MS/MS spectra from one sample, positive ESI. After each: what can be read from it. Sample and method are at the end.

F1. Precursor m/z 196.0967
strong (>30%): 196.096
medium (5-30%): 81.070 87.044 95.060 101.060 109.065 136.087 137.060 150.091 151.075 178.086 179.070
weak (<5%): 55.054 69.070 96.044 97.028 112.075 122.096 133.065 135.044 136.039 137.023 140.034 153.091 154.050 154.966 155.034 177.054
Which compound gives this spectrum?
C10H14NO3+; most likely C10H13NO3 as [M+H]+. No structure assigned. Elutes at 0.3 min.
Assigned peaks: m/z 55.054 C4H7+ | m/z 69.070 C5H9+ | m/z 81.070 C6H9+ | m/z 87.044 C4H7O2+ | m/z 96.044 C5H6NO+ | m/z 97.028 C5H5O2+ (C5H9NO lost) | m/z 101.060 C5H9O2+ (C5H5NO lost) | m/z 109.065 C7H9O+ (C3H5NO2 lost) | m/z 112.075 C6H10NO+ (C4H4O2 lost) | m/z 122.096 C8H12N+ (C2H2O3 lost) | m/z 133.065 C9H9O+ (CH5NO2 lost) | m/z 135.044 C8H7O2+ (C2H7NO lost) | m/z 136.039 C7H6NO2+ (C3H8O lost) | m/z 137.023 C7H5O3+ (C3H9N lost) | m/z 137.060 C8H9O2+ (C2H5NO lost) | m/z 140.034 C6H6NO3+ (C4H8 lost) | m/z 150.091 C9H12NO+ (CH2O2 lost) | m/z 151.075 C9H11O2+ (CH3NO lost) | m/z 153.091 C9H13O2+ (HNCO lost) | m/z 154.050 C7H8NO3+ (C3H6 lost) | m/z 178.086 C10H12NO2+ (H2O lost) | m/z 179.070 C10H11O3+ (NH3 lost) | m/z 196.096 precursor
Possible structures for C10H13NO3 [M+H]+ (probability): 0.12 N-Acetyldopamine, CC(=O)NCCc1ccc(O)c(O)c1 | 0.03 4-hydroxy-7-(2-methylpropyl)-1H-azepine-2,5-dione, CC(C)Cc1cc(=O)c(O)cc(=O)[nH]1 | 0.85 not listed

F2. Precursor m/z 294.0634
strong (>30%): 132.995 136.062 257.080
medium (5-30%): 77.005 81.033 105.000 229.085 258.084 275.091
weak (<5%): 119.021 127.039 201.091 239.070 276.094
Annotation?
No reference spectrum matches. No formula scored well. Small ions: 136.062 C5H6N5+, 81.033 C5H5O+. Possible markers: 136.062 (protonated adenine). Elutes at 0.5 min.

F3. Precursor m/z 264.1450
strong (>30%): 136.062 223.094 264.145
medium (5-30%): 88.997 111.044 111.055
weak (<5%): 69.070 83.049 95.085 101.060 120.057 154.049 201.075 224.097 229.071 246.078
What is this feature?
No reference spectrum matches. No formula scored well. Small ions: 136.062 C5H6N5+, 111.055 C5H7N2O+. Possible markers: 136.062 (protonated adenine). Elutes at 0.5 min.

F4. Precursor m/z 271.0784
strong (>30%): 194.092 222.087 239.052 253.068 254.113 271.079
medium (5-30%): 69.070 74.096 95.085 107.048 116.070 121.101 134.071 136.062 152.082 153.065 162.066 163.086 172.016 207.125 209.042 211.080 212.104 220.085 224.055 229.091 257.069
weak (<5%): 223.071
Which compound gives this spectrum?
Ion formula probably C10H16NaO7+. Elutes at 0.6 min.

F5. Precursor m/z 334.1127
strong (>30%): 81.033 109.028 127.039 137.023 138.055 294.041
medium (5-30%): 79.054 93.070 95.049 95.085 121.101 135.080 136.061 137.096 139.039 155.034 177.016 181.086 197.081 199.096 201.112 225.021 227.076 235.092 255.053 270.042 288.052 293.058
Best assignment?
Ion formula probably C13H20NO9+. Elutes at 0.7 min.
Assigned peaks: m/z 79.054 C6H7+ | m/z 81.033 C5H5O+ | m/z 93.070 C7H9+ | m/z 95.049 C6H7O+ | m/z 95.085 C7H11+ | m/z 109.028 C6H5O2+ | m/z 127.039 C6H7O3+ | m/z 135.080 C9H11O+ | m/z 136.061 C4H10NO4+ | m/z 137.023 C7H5O3+ | m/z 137.096 C9H13O+ | m/z 138.055 C7H8NO2+ | m/z 139.039 C7H7O3+ | m/z 155.034 C7H7O4+ | m/z 181.086 C10H13O3+ | m/z 197.081 C10H13O4+ | m/z 199.096 C10H15O4+ | m/z 201.112 C10H17O4+ | m/z 227.076 C7H15O8+

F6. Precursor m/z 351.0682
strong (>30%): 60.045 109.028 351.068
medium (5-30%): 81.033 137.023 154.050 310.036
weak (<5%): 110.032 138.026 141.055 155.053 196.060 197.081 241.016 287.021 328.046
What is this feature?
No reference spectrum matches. No formula scored well. Small ions: 154.050 C7H8NO3+, 109.028 C6H5O2+, 81.033 C5H5O+, 60.045 C2H6NO+. Elutes at 0.7 min.

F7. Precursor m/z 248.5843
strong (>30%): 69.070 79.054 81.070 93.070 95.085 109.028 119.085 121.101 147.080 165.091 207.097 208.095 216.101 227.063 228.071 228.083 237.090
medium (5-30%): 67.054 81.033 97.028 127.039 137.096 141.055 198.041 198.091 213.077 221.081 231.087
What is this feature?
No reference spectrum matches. No formula scored well. Elutes at 0.8 min.

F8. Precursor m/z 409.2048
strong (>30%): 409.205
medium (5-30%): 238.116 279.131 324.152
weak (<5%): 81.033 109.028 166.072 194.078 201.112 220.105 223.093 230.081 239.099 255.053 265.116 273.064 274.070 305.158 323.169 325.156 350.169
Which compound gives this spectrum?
Ion formula probably C17H30N4NaO6+. Elutes at 0.8 min.
Assigned peaks: m/z 81.033 C5H5O+ | m/z 109.028 C6H5O2+ | m/z 194.078 C8H13NNaO3+ | m/z 201.112 C10H17O4+ | m/z 220.105 C9H15N3NaO2+ | m/z 223.093 C10H16NaO4+ | m/z 238.116 C9H17N3NaO3+ | m/z 239.099 C9H16N2NaO4+ | m/z 265.116 C11H18N2NaO4+ | m/z 279.131 C12H20N2NaO4+ | m/z 305.158 C13H22N4NaO3+ | m/z 323.169 C13H24N4NaO4+ (C4H6O2 lost) | m/z 324.152 C13H23N3NaO5+ (C4H7NO lost) | m/z 350.169 C15H25N3NaO5+ (C2H5NO lost) | m/z 409.205 precursor

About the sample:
Organism: Alternaria
Mass spectrometer: Q Exactive
Extract: ethyl acetate
Time: 3 weeks
Method: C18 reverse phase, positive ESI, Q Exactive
Material: fungal culture extract
Data set: Chemical and Genetic Fungal Diversity
